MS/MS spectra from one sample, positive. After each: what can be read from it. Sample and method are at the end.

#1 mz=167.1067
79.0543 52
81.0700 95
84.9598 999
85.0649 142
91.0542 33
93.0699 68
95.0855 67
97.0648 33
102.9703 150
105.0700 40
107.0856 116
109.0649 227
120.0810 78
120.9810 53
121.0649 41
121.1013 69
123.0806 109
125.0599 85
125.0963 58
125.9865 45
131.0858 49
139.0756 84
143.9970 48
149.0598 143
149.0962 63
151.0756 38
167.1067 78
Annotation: Ion C10H15O2+, likely [M+H]+ of C10H14O2; structure open. Much of the strong signal is not assigned to this ion. Eluted at 69 s.

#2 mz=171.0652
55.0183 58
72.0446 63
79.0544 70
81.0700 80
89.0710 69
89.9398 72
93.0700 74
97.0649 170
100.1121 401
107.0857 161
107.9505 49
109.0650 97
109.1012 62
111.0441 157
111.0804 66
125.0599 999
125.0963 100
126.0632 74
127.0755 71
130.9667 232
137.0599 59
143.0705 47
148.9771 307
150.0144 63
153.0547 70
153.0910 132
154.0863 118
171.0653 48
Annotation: Ion C8H11O4+, likely [M+H]+ of C8H10O4; structure open. Eluted at 69 s.

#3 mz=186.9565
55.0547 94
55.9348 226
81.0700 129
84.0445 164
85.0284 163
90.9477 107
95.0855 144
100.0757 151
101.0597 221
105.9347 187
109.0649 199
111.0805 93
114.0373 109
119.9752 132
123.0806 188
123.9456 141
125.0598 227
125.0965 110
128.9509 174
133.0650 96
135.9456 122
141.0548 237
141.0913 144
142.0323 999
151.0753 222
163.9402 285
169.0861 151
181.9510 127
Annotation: Reads as inorganic or metal-containing ion. Estimated probability 0.80. Eluted at 74 s.

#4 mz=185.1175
55.9349 268
81.0700 242 C6H9+ (loss of C4H8O3)
84.9598 362
85.0285 350 C4H5O2+ (loss of C6H12O)
85.0648 619 C5H9O+ (loss of C5H8O2)
90.9477 164
93.0700 165 C7H9+ (loss of C3H8O3)
95.0855 243 C7H11+ (loss of C3H6O3)
105.9349 209
107.0855 315 C8H11+ (loss of C2H6O3)
109.0649 638 C7H9O+ (loss of C3H8O2)
111.0804 159 C7H11O+ (loss of C3H6O2)
114.9563 247
115.9645 160
116.9720 232
117.9797 330
121.1013 160 C9H13+ (loss of CH2O2 + H2O)
123.0805 296 C8H11O+ (loss of C2H6O2)
125.0599 295 C7H9O2+ (loss of C3H8O)
125.0962 256 C8H13O+ (loss of C2H4O2)
128.9508 204
131.0858 170 C10H11+ (loss of 3 H2O)
139.0756 578 C8H11O2+ (loss of C2H6O)
149.0962 215 C10H13O+ (loss of 2 H2O)
151.0755 321 C9H11O2+ (loss of CH6O)
163.9402 364
167.0703 999
167.1066 377 C10H15O2+ (loss of H2O)
Annotation: Ion C10H17O3+, likely [M+H]+ of C10H16O3; structure open. Estimated probability 0.87. Eluted at 70 s.

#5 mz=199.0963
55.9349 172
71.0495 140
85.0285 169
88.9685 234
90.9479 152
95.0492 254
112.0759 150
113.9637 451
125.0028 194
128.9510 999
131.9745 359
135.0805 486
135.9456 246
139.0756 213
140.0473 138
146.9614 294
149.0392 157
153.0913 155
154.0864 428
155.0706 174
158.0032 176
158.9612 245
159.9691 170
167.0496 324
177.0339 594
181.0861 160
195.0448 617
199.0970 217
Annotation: Ion C10H15O4+, likely [M+H]+ of C10H14O4; structure open. Much of the strong signal is not assigned to this ion. Eluted at 73 s.

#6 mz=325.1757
55.0547 98 C4H7+
70.0653 37 C4H8N+
81.0336 25
83.0492 48 C5H7O+
84.0808 28
101.0598 229 C5H9O2+
107.0605 30 C6H7N2+
120.0808 30 C8H10N+
125.0711 439 C6H9N2O+
165.1025 24
183.1121 25
225.1233 722 C11H17N2O3+ (loss of C5H8O2)
226.1267 112
325.1756 999 C16H25N2O5+ (precursor)
Annotation: Tentative composition C16H25N2O5+. This scan alone may not settle the call. Estimated probability 0.70. Eluted at 75 s.

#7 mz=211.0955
70.0654 73
71.0493 55 C4H7O+ (loss of C7H8O3)
83.0492 66 C5H7O+ (loss of C6H8O3)
87.0441 112 C4H7O2+ (loss of C7H8O2)
88.0757 80
93.0699 85 C7H9+ (loss of C4H6O4)
95.0492 123 C6H7O+ (loss of C5H8O3)
105.0336 617 C7H5O+ (loss of C4H10O3)
113.9641 85
121.0648 91 C8H9O+ (loss of C3H6O3)
124.0761 55
136.0759 80
149.0599 999 C9H9O2+ (loss of C2H6O2)
150.0633 101
151.0757 59 C9H11O2+ (loss of C2H4O2)
165.0549 87 C9H9O3+ (loss of C2H6O)
166.0500 54
166.0861 103
167.0702 111 C9H11O3+ (loss of C2H4O)
192.1019 67
193.0862 75 C11H13O3+ (loss of H2O)
193.9308 194
194.0451 130
194.0816 128
195.0659 80 C10H11O4+ (loss of CH4)
195.1498 78
197.0563 72
211.0948 151 C11H15O4+ (precursor)
Annotation: Ion C11H15O4+, likely [M+H]+ of C11H14O4; structure open. This scan alone may not settle the call. Estimated probability 0.76. Eluted at 72 s.
Structure candidates for C11H14O4 [M+H]+, most likely first: 2-(2-Hydroxyethoxy)ethyl benzoate, O=C(OCCOCCO)c1ccccc1 0.31; something else 0.69

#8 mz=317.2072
55.0547 66 C4H7+
70.0655 44 C4H8N+
84.0809 999 C5H10N+
85.0283 42 C4H5O2+
86.0965 158 C5H12N+
87.0442 60 C4H7O2+
96.0445 36
98.0966 54 C6H12N+
101.0598 101 C5H9O2+
114.0916 32
116.0708 37
128.0708 157 C6H10NO2+ (loss of C9H19NO3)
129.1025 80 C6H13N2O+ (loss of C9H16O4)
130.0866 329 C6H12NO2+ (loss of C9H17NO3)
132.1022 73 C6H14NO2+ (loss of C9H15NO3)
138.0910 31
140.0710 59 C7H10NO2+ (loss of C8H19NO3)
141.0913 48 C8H13O2+ (loss of C7H16N2O3)
142.0865 215 C7H12NO2+ (loss of C8H17NO3)
147.1130 189 C6H15N2O2+ (loss of C9H14O3)
158.0810 37
186.0763 252 C8H12NO4+ (loss of C7H17NO)
201.1026 168 C12H13N2O+ (loss of C3H16O4)
219.1128 79 C12H15N2O2+ (loss of C3H14O3)
254.1750 40
265.1907 66
273.0544 55
317.2068 212 C15H29N2O5+ (precursor)
Annotation: Ion C15H29N2O5+, likely [M+H]+ of C15H28N2O5; structure open. Estimated probability 0.77. Eluted at 68 s.
Structure candidates for C15H28N2O5 [M+H]+, most likely first: 9-[[(5S)-5-amino-5-carboxypentyl]amino]-9-oxononanoic acid, NC(CCCCNC(=O)CCCCCCCC(=O)O)C(=O)O 0.13; 9-[[(1S)-5-amino-1-carboxypentyl]amino]-9-oxononanoic acid, NCCCCC(NC(=O)CCCCCCCC(=O)O)C(=O)O (in silico) 0.04; something else 0.83

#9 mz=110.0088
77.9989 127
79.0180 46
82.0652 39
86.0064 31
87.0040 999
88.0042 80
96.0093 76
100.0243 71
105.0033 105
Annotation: Likely magnesium adduct ion: MgC3H4NO2+. Estimated probability 0.94. Eluted at 74 s.

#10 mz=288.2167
72.0810 41 C4H10N+
81.0336 999 C5H5O+
155.0815 32
184.0972 51
208.8832 34
226.8935 32
244.1186 30
Annotation: Tentative composition C15H30NO4+. Estimated probability 0.52. Eluted at 70 s.

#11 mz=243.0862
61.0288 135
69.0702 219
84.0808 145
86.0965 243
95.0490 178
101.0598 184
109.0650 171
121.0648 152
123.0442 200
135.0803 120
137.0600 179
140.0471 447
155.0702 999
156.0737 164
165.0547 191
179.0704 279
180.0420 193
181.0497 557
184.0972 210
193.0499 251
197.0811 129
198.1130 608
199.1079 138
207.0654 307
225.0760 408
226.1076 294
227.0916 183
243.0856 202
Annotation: Losses from the precursor: H2O to 225.0760, 2 H2O to 207.0654, CH2O2 to 197.0811, CH2O2 + H2O to 179.0704. Low-mass fragments fit 155.0702 C8H11O3+, 137.0600 C8H9O2+, 135.0803 C9H11O+, 123.0442 C7H7O2+, 121.0648 C8H9O+, 109.0650 C7H9O+, 101.0598 C5H9O2+, 95.0490 C6H7O+, 84.0808 C5H10N+, 69.0702 C5H9+, 61.0288 C2H5O2+. Eluted at 74 s.

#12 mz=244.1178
71.0495 250 C4H7O+ (loss of C7H11NO4)
72.0812 228 C4H10N+ (loss of C7H8O5)
81.0337 208 C5H5O+ (loss of C6H13NO4)
86.0966 368 C5H12N+ (loss of C6H6O5)
95.0493 212 C6H7O+ (loss of C5H11NO4)
114.0664 672
121.0652 177 C8H9O+ (loss of C3H9NO4)
129.0663 201
135.0809 239 C9H11O+ (loss of C2H7NO4)
137.0604 214 C8H9O2+ (loss of C3H9NO3)
138.0920 369 C8H12NO+ (loss of C3H6O4)
151.0757 287 C9H11O2+ (loss of C2H7NO3)
152.1073 177 C9H14NO+ (loss of C2H4O4)
156.1022 316 C8H14NO2+ (loss of C3H4O3)
163.0757 172 C10H11O2+ (loss of CH7NO3)
165.0913 292 C10H13O2+ (loss of CH5NO3)
181.0863 301 C10H13O3+ (loss of CH5NO2)
184.0975 352 C9H14NO3+ (loss of C2H4O2)
186.1131 226 C9H16NO3+ (loss of C2H2O2)
191.0703 231 C11H11O3+ (loss of 2 H2O + NH3)
198.1128 570 C10H16NO3+ (loss of CH2O2)
199.1084 999
202.1082 264 C9H16NO4+ (loss of C2H2O)
209.0816 301 C11H13O4+ (loss of H2O + NH3)
226.1075 492 C11H16NO4+ (loss of H2O)
227.0918 296 C11H15O5+ (loss of NH3)
227.1393 293
244.1163 602 C11H18NO5+ (precursor)
Annotation: Ion C11H18NO5+, likely [M+H]+ of C11H17NO5; structure open. Estimated probability 0.87. Eluted at 71 s.
Structure candidates for C11H17NO5 [M+H]+, most likely first: CC(C)C(NC(=O)CC=CCC(=O)O)C(=O)O (in silico) 0.14; something else 0.86

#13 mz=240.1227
55.0547 142 C4H7+ (loss of C8H11NO4)
59.0496 61 C3H7O+ (loss of C9H11NO3)
70.0654 98 C4H8N+ (loss of C8H10O4)
89.0597 83 C4H9O2+ (loss of C8H9NO2)
99.0442 62 C5H7O2+ (loss of C7H11NO2)
101.0598 145 C5H9O2+ (loss of C7H9NO2)
105.0336 77 C7H5O+ (loss of C5H13NO3)
123.0804 62 C8H11O+ (loss of C4H7NO3)
126.0550 63 C6H8NO2+ (loss of C6H10O2)
133.0863 83 C6H13O3+ (loss of C6H5NO)
140.0709 363 C7H10NO2+ (loss of C5H8O2)
142.0978 76
150.0915 84 C9H12NO+ (loss of C3H6O3)
163.0752 117 C10H11O2+ (loss of C2H7NO2)
176.0705 64 C10H10NO2+ (loss of C2H8O2)
177.0913 60 C11H13O2+ (loss of CH5NO2)
182.1176 81 C10H16NO2+ (loss of C2H2O2)
188.9436 60
194.0816 110 C10H12NO3+ (loss of C2H6O)
195.1230 60
196.0610 58 C9H10NO4+ (loss of C3H8)
196.0974 107 C10H14NO3+ (loss of C2H4O)
213.1237 67
222.1125 154 C12H16NO3+ (loss of H2O)
223.0965 75 C12H15O4+ (loss of NH3)
223.1078 168
223.1434 89
240.1229 999 C12H18NO4+ (precursor)
Annotation: Tentative composition C12H18NO4+. Estimated probability 0.81. Eluted at 70 s.

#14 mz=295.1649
55.0547 407 C4H7+
56.0499 73 C3H6N+
70.0654 114 C4H8N+
81.0335 334 C5H5O+
83.0491 133 C5H7O+
84.0444 442 C4H6NO+
84.0808 147 C5H10N+
86.0965 111 C5H12N+
99.0440 83 C5H7O2+ (loss of C10H16N2O2)
101.0598 409 C5H9O2+ (loss of C10H14N2O2)
112.0755 79 C6H10NO+ (loss of C9H13NO3)
120.0809 778 C8H10N+ (loss of C7H13NO4)
121.0841 105
137.0462 77
142.0501 84 C6H8NO3+ (loss of C9H15NO)
149.1075 208 C9H13N2+ (loss of C6H10O4)
166.0863 607 C9H12NO2+ (loss of C6H11NO2)
177.1026 504 C10H13N2O+ (loss of C5H10O3)
186.0918 81 C12H12NO+ (loss of C3H11NO3)
195.1129 306 C10H15N2O2+ (loss of C5H8O2)
231.1133 301 C13H15N2O2+ (loss of C2H8O2)
237.1244 96 C12H17N2O3+ (loss of C3H6O)
237.1598 112 C13H21N2O2+ (loss of C2H2O2)
251.1017 79
275.7173 80
277.1180 214
280.1625 73
295.1649 999 C15H23N2O4+ (precursor)
Annotation: [M+H]+ of C15H22N2O4; a weak lead is Ile-Tyr, CCC(C)C(N)C(=O)NC(Cc1ccc(O)cc1)C(=O)O or something close to it. Class: Carboxylic acids and derivatives. This scan alone may not settle the call. Estimated probability 0.63. Eluted at 73 s.
Structure candidates for C15H22N2O4 [M+H]+, most likely first: H-Leu-Tyr-OH, CC(C)CC(N)C(=O)NC(Cc1ccc(O)cc1)C(=O)O 0.14; Ile-Tyr, CCC(C)C(N)C(=O)NC(Cc1ccc(O)cc1)C(=O)O 0.08; something else 0.78

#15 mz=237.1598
81.0335 36 C5H5O+ (loss of C8H16N2O)
84.0445 92 C4H6NO+ (loss of C9H15NO)
86.0964 35 C5H12N+ (loss of C8H9NO2)
87.0441 74 C4H7O2+ (loss of C9H14N2)
89.0596 82
90.9766 54
95.0491 37 C6H7O+ (loss of C7H14N2O)
101.0596 64 C5H9O2+ (loss of C8H12N2)
105.0335 82 C7H5O+ (loss of C6H16N2O)
114.0551 232 C5H8NO2+ (loss of C8H13N)
115.0391 146
123.0442 184 C7H7O2+ (loss of C6H14N2)
137.1074 136 C8H13N2+ (loss of C5H8O2)
142.0501 460
146.0968 38 C10H12N+ (loss of C3H9NO2)
151.1231 52 C9H15N2+ (loss of C4H6O2)
163.0755 64 C10H11O2+ (loss of C3H10N2)
164.0704 43 C9H10NO2+ (loss of C4H11N)
164.1070 81 C10H14NO+ (loss of C3H7NO)
175.0866 39 C10H11N2O+ (loss of C3H10O)
192.0660 60
192.1022 293 C11H14NO2+ (loss of C2H7N)
203.0819 69
213.9232 45
220.0972 53
221.0924 57
221.1281 102 C12H17N2O2+ (loss of CH4)
237.1597 999 C13H21N2O2+ (precursor)
Annotation: Tentative composition C13H21N2O2+. This scan alone may not settle the call. Estimated probability 0.81. Eluted at 69 s.

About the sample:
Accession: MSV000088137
